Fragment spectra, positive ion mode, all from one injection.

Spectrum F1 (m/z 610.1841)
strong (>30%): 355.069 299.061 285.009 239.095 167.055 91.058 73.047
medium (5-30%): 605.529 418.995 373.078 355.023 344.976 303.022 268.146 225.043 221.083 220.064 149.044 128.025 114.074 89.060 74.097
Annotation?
Reads as siloxane background ion. RT = 9.4 min

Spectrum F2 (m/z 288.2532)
strong (>30%): 288.253 [C16H34NO3+ precursor] 116.071 [C5H10NO2+] 102.055 [C4H8NO2+]
medium (5-30%): 57.070 [C4H9+]
weak (<5%): 270.242 94.896 78.876 71.086 [C5H11+] 58.023 56.050 [C3H6N+]
Identity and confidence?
Likely 2-(dodecylamino)-3-hydroxybutanoic acid, CCCCCCCCCCCCNC(C(=O)O)C(C)O or a close isomer (C16H33NO3, [M+H]+). RT = 8.9 min.
Possible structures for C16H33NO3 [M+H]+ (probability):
2-(dodecylamino)-3-hydroxybutanoic acid, CCCCCCCCCCCCNC(C(=O)O)C(C)O: 0.34
3-[2-hydroxydodecyl(methyl)amino]propanoic acid, CCCCCCCCCCC(O)CN(C)CCC(=O)O: 0.06
other: 0.60

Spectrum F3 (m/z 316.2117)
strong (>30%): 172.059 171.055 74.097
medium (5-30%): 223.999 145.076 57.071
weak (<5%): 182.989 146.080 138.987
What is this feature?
Small ions: 145.076 C9H9N2+, 74.097 C4H12N+. RT = 9.8 min

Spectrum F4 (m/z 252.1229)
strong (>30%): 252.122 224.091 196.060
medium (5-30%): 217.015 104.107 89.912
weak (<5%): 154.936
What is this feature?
Precursor loses C2H4 to 224.091, C4H8 to 196.060. Small ions: 104.107 C5H14NO+. Often a marker: 104.107 (choline); isomers are possible. RT = 10.1 min

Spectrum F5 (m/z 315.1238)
strong (>30%): 171.055 [C10H7N2O+]
medium (5-30%): 315.124 [C19H15N4O+ precursor] 145.076 [C9H9N2+]
Annotation?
C19H15N4O+; most likely C19H14N4O as [M+H]+. No structure assigned. RT = 9.5 min.
Possible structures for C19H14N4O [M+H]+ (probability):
1,3-di(quinolin-6-yl)urea, O=C(Nc1ccc2ncccc2c1)Nc1ccc2ncccc2c1: 0.27
1,3-di(quinolin-8-yl)urea, O=C(Nc1cccc2cccnc12)Nc1cccc2cccnc12: 0.07
1,3-di(isoquinolin-5-yl)urea, O=C(Nc1cccc2cnccc12)Nc1cccc2cnccc12: 0.04
1,3-di(quinolin-5-yl)urea, O=C(Nc1cccc2ncccc12)Nc1cccc2ncccc12: 0.03
other: 0.59

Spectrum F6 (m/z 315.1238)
strong (>30%): 171.055 [C10H7N2O+]
medium (5-30%): 315.123 [C19H15N4O+ precursor] 145.076 [C9H9N2+]
weak (<5%): 218.807
What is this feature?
[M+H]+ of C19H14N4O; best candidate, uncertain: 1,3-di(quinolin-6-yl)urea, O=C(Nc1ccc2ncccc2c1)Nc1ccc2ncccc2c1. RT = 10.5 min.
Possible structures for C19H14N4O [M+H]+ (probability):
1,3-di(quinolin-6-yl)urea, O=C(Nc1ccc2ncccc2c1)Nc1ccc2ncccc2c1: 0.69
1,3-bis(1,8-naphthyridin-2-yl)propan-2-one, O=C(Cc1ccc2cccnc2n1)Cc1ccc2cccnc2n1: 0.04
other: 0.27

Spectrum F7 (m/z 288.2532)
strong (>30%): 288.253 [C16H34NO3+ precursor] 242.248 [C15H32NO+ (loss of CH2O2)] 88.076 [C4H10NO+]
medium (5-30%): 120.066 [C4H10NO3+] 102.055 [C4H8NO2+] 74.061 [C3H8NO+] 71.086 [C5H11+] 57.070 [C4H9+]
weak (<5%): 53.015
What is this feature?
C16H34NO3+; most likely C16H33NO3 as [M+H]+. No structure assigned. RT = 9.6 min.
Possible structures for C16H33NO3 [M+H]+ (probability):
2-[dodecyl(2-hydroxyethyl)amino]acetic acid, CCCCCCCCCCCCN(CCO)CC(=O)O: 0.25
other: 0.75

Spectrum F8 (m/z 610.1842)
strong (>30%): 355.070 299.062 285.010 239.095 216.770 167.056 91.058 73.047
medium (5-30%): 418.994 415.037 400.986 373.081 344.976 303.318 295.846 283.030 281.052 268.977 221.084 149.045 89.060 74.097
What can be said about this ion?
Reads as siloxane background ion. RT = 9.8 min

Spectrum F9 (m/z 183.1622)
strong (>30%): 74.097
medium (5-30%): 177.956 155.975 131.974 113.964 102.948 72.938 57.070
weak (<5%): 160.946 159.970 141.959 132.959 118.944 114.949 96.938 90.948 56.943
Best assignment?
Small ions: 74.097 C4H12N+. RT = 8.7 min

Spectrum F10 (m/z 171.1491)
strong (>30%): 171.149 [C9H19N2O+ precursor] 89.071 [C3H9N2O+ (loss of C6H10)] 72.045 [C3H6NO+ (loss of C6H13N)]
medium (5-30%): 148.977 147.945 141.970 88.953 83.086 [C6H11+ (loss of C3H8N2O)] 55.055 [C4H7+]
weak (<5%): 165.976 147.965 139.018 130.967 127.892 121.008 119.060 89.940 88.908 70.942 69.070
Best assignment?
C9H19N2O+; most likely C9H18N2O as [M+H]+. No structure assigned. RT = 9.2 min.
Possible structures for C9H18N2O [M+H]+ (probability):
3-Cyclohexyl-1,1-dimethylurea, CN(C)C(=O)NC1CCCCC1: 0.27
other: 0.73

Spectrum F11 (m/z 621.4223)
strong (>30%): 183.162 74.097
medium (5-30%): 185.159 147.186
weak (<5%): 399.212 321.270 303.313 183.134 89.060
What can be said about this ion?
Small ions: 74.097 C4H12N+. Tentative formulas, best first: C33H57N4O7+ (55% of fragment height). RT = 10.0 min

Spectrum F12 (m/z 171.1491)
strong (>30%): 171.149 [C9H19N2O+ precursor] 89.071 [C3H9N2O+ (loss of C6H10)] 72.045 [C3H6NO+ (loss of C6H13N)]
medium (5-30%): 148.977 141.970 139.019 88.953 83.086 [C6H11+ (loss of C3H8N2O)] 55.055 [C4H7+]
weak (<5%): 165.976 148.942 147.945 130.934 129.125 125.961 88.908 82.934 72.101 56.006
Which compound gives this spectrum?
Ion formula probably C9H19N2O+. This spectrum alone may not be enough to confirm it. RT = 8.8 min.
Possible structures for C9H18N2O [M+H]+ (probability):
3-Cyclohexyl-1,1-dimethylurea, CN(C)C(=O)NC1CCCCC1: 0.51
other: 0.49

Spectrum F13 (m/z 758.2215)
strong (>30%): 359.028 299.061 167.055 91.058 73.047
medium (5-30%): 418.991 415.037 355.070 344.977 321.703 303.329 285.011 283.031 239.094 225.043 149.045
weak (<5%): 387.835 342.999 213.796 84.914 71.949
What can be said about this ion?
Reads as siloxane background ion. RT = 8.8 min

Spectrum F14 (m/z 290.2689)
strong (>30%): 290.269 [C16H36NO3+ precursor] 242.248 [C15H32NO+ (loss of CH4O2)]
medium (5-30%): 266.165 223.997 122.081 [C4H12NO3+] 88.076 [C4H10NO+] 74.060 [C3H8NO+] 60.045 [C2H6NO+] 57.071 [C4H9+] 56.050 [C3H6N+]
weak (<5%): 118.086 [C5H12NO2+] 75.001
Best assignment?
C16H36NO3+; most likely C16H35NO3 as [M+H]+. No structure assigned. RT = 8.7 min.
Possible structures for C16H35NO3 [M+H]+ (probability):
N,N-bis(2-hydroxyethyl)dodecan-1-amine oxide, CCCCCCCCCCCC[N+]([O-])(CCO)CCO: 0.49
other: 0.51

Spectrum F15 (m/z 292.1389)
strong (>30%): 141.091 [C8H13O2+] 87.044 [C4H7O2+] 74.097 [C4H12N+] 69.034 [C4H5O+] 55.055 [C4H7+]
medium (5-30%): 224.014 73.065 [C4H9O+] 69.070 [C5H9+]
Identity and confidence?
Ion formula probably C12H22NO7+. RT = 10.5 min

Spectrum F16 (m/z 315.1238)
strong (>30%): 171.055 [C10H7N2O+]
medium (5-30%): 315.124 [C19H15N4O+ precursor] 145.076 [C9H9N2+]
weak (<5%): 303.316 297.185 269.190
Identity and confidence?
C19H15N4O+; most likely C19H14N4O as [M+H]+. No structure assigned. RT = 9.0 min.
Possible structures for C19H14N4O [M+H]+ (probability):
1,3-di(quinolin-6-yl)urea, O=C(Nc1ccc2ncccc2c1)Nc1ccc2ncccc2c1: 0.27
1,3-di(quinolin-8-yl)urea, O=C(Nc1cccc2cccnc12)Nc1cccc2cccnc12: 0.07
1,3-di(isoquinolin-5-yl)urea, O=C(Nc1cccc2cnccc12)Nc1cccc2cnccc12: 0.04
1,3-di(quinolin-5-yl)urea, O=C(Nc1cccc2ncccc12)Nc1cccc2ncccc12: 0.03
other: 0.59

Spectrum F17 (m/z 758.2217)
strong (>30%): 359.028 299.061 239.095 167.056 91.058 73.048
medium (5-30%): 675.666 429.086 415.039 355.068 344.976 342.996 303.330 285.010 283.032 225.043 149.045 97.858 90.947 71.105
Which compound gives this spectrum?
Reads as siloxane background ion. RT = 9.8 min

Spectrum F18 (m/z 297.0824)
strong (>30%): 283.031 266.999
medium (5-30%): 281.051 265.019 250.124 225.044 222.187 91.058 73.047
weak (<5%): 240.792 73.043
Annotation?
Reads as iron adduct ion (FeC10H25O4S+). RT = 8.9 min

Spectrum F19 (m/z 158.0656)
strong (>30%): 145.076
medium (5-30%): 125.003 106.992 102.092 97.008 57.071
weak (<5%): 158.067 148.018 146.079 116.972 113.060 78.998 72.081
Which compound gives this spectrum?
No annotation. RT = 9.2 min

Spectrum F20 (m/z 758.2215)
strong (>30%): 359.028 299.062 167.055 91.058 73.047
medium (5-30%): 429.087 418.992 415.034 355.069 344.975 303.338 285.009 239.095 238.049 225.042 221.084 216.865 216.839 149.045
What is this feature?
Reads as siloxane background ion. RT = 9.4 min

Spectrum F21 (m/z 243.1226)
strong (>30%): 113.060 [C6H9O2+]
medium (5-30%): 74.097 69.034 [C4H5O+]
weak (<5%): 215.789 141.077
What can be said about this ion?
[M+H]+ of C12H18O5; best candidate, uncertain: C=C(C)C(=O)OCCOCCOC(=O)C(=C)C. RT = 9.9 min.
Possible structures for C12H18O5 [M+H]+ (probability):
C=C(C)C(=O)OCCOCCOC(=O)C(=C)C: 0.69
other: 0.31

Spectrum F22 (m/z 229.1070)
strong (>30%): 141.091 [C8H13O2+ (loss of C3H4O3)] 87.045 [C4H7O2+] 73.065 [C4H9O+] 69.034 [C4H5O+] 55.055 [C4H7+]
medium (5-30%): 95.086 [C7H11+] 83.086 [C6H11+]
weak (<5%): 223.901 176.151 169.008 143.070 115.075 111.044 109.101 101.060 96.089 59.050
Annotation?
C11H17O5+; most likely C11H16O5 as [M+H]+. No structure assigned. RT = 9.3 min

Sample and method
Acquired on: Q Exactive HF
Study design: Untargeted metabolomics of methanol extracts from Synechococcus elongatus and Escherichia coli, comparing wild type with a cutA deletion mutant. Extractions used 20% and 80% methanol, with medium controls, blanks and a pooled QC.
Run type: blank
Study: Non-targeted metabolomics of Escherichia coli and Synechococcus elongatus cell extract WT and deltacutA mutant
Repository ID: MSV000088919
